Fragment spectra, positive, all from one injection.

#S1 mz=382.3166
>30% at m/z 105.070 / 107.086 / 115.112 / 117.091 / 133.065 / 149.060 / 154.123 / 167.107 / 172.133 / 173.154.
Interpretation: Small ions: 173.154 C10H21O2+, 172.133 C9H18NO2+, 167.107 C10H15O2+, 154.123 C9H16NO+, 117.091 C6H13O2+, 115.112 C7H15O+, 107.086 C8H11+, 105.070 C8H9+. Elutes at 589 s.

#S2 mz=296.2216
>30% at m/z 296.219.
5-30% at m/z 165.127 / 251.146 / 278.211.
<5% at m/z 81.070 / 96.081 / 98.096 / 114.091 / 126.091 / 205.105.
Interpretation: Neutral losses: H2O to 278.211. Small ions: 165.127 C11H17O+, 126.091 C7H12NO+, 114.091 C6H12NO+, 98.096 C6H12N+, 96.081 C6H10N+, 81.070 C6H9+. Elutes at 564 s.

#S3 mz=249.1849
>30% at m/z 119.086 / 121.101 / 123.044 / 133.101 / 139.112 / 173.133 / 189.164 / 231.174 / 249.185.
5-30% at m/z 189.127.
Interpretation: The ion is C16H25O2+. This scan alone may not settle the call. (p = 0.98). Elutes at 577 s.
Fragment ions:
  119.086 C9H11+
  123.044 C7H7O2+
  133.101 C10H13+
  139.112 C9H15O+
  173.133 C13H17+ loss of C3H8O2
  189.127 C13H17O+ loss of C3H8O
  189.164 C14H21+ loss of C2H4O2
  231.174 C16H23O+ loss of H2O
  249.185 precursor

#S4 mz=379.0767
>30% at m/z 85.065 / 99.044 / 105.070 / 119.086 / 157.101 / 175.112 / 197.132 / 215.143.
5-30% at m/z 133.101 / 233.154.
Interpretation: Small ions: 157.101 C12H13+, 133.101 C10H13+, 119.086 C9H11+, 105.070 C8H9+, 99.044 C5H7O2+, 85.065 C5H9O+. Candidate ion formulas, none certain: C16H20BrN4O2+ 0.30; C19H20ClO4S+ 0.11. Elutes at 591 s.

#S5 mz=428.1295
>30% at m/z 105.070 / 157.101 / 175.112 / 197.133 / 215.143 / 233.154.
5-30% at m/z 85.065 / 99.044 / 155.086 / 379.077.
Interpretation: Candidate ion formulas, none certain: C17H22N3O10+ 0.75. If right, neutral C17H21N3O10, [M+H]+. If C17H22N3O10+: fragments: 379.077 C16H15N2O9+, 233.154 C15H21O2+, 215.143 C15H19O+, 197.133 C15H17+, 175.112 C12H15O+, 157.101 C12H13+, 155.086 C12H11+, 105.070 C8H9+, 99.044 C5H7O2+, 85.065 C5H9O+. Elutes at 597 s.

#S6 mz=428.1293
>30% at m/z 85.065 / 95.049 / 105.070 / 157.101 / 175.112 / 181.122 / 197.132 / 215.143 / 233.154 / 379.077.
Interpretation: Small ions: 157.101 C12H13+, 105.070 C8H9+, 95.049 C6H7O+, 85.065 C5H9O+. Candidate ion formulas, none certain: C17H22N3O10+ 0.16. Elutes at 591 s.

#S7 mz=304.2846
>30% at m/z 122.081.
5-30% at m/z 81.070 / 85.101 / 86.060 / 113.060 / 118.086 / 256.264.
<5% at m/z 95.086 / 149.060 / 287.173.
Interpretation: Candidate ion formulas, none certain: C17H38NO3+ 0.76. If C17H38NO3+: main product ions: 256.264 C16H34NO+, 122.081 C4H12NO3+, 118.086 C5H12NO2+, 113.060 C6H9O2+, 95.086 C7H11+, 86.060 C4H8NO+, 85.101 C6H13+, 81.070 C6H9+. Elutes at 546 s.

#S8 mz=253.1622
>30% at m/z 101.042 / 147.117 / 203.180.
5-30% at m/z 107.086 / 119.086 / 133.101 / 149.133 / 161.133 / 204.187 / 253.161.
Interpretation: Best ion formula, uncertain: C15H25OS+. (p = 0.75). Elutes at 596 s.
Fragment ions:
  101.042 C5H9S+
  107.086 C8H11+
  119.086 C9H11+
  133.101 C10H13+
  147.117 C11H15+
  149.133 C11H17+
  161.133 C12H17+ loss of C3H8OS
  203.180 C15H23+ loss of H2OS
  204.187 C15H24+•
  253.161 precursor

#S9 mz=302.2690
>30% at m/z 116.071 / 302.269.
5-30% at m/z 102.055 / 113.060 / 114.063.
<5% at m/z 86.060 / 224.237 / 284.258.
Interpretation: Likely CCCCCCCCCCCCCNC(C(=O)O)C(C)O or a close isomer (C17H35NO3, [M+H]+). (p = 0.78). Elutes at 557 s.
Fragment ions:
  86.060 C4H8NO+
  102.055 C4H8NO2+
  113.060 C6H9O2+
  116.071 C5H10NO2+
  224.237 C15H30N+ loss of C2H6O3
  284.258 C17H34NO2+ loss of H2O
  302.269 precursor

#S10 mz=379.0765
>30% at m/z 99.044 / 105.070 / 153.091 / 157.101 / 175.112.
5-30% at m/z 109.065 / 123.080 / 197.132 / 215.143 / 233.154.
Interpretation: Small ions: 157.101 C12H13+, 153.091 C9H13O2+, 123.080 C8H11O+, 109.065 C7H9O+, 105.070 C8H9+, 99.044 C5H7O2+. Candidate ion formulas, none certain: C19H20ClO4S+ 0.12; C16H15N2O9+ 0.09. Elutes at 575 s.

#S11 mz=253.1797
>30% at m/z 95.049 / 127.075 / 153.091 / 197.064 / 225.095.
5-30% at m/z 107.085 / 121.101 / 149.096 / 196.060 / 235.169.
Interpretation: C15H25O3+; most likely C15H24O3 as [M+H]+. No structure assigned. (p = 0.71). Elutes at 548 s.
Fragment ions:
  95.049 C6H7O+
  107.085 C8H11+
  127.075 C7H11O2+
  149.096 C10H13O+
  153.091 C9H13O2+
  235.169 C15H23O2+ loss of H2O

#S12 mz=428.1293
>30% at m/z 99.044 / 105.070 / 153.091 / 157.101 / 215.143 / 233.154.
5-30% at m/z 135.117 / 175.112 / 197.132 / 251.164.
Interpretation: Small ions: 157.101 C12H13+, 153.091 C9H13O2+, 135.117 C10H15+, 105.070 C8H9+, 99.044 C5H7O2+. Candidate ion formulas, none certain: C17H22N3O10+ 0.17. Elutes at 574 s.

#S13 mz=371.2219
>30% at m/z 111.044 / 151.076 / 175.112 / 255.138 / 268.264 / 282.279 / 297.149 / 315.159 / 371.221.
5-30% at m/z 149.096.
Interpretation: Best ion formula, uncertain: C23H31O4+. (p = 0.72). Elutes at 597 s.
Fragment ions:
  111.044 C6H7O2+
  149.096 C10H13O+
  151.076 C9H11O2+
  175.112 C12H15O+
  255.138 C17H19O2+
  297.149 C19H21O3+ loss of C4H10O
  315.159 C19H23O4+ loss of C4H8
  371.221 precursor

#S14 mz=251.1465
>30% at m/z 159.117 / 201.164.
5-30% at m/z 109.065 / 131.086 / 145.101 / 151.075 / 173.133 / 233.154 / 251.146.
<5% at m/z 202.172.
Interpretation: Best ion formula, uncertain: C15H23OS+. This ion alone may not settle the call. (p = 0.73). Elutes at 547 s.
Fragment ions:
  109.065 C7H9O+
  131.086 C10H11+
  145.101 C11H13+
  159.117 C12H15+ loss of C3H8OS
  173.133 C13H17+ loss of C2H6OS
  201.164 C15H21+ loss of H2OS
  251.146 precursor

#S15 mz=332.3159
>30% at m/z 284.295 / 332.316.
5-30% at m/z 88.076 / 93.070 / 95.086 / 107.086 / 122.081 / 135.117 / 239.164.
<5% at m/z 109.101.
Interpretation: Best ion formula, uncertain: C19H42NO3+. This scan alone may not settle the call. (p = 0.69). Elutes at 588 s.
Fragment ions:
  88.076 C4H10NO+
  93.070 C7H9+
  95.086 C7H11+
  107.086 C8H11+
  109.101 C8H13+
  122.081 C4H12NO3+
  135.117 C10H15+
  284.295 C18H38NO+ loss of CH4O2
  332.316 precursor

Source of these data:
Source given for the study: environmental samples
Acquired on: Q Exactive
Study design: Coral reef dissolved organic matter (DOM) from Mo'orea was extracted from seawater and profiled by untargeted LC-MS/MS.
Method: Q Exactive LC-MS/MS, PPL extract
Setting: coral reef, Mo'orea
Material: seawater DOM (PPL extract)
Title: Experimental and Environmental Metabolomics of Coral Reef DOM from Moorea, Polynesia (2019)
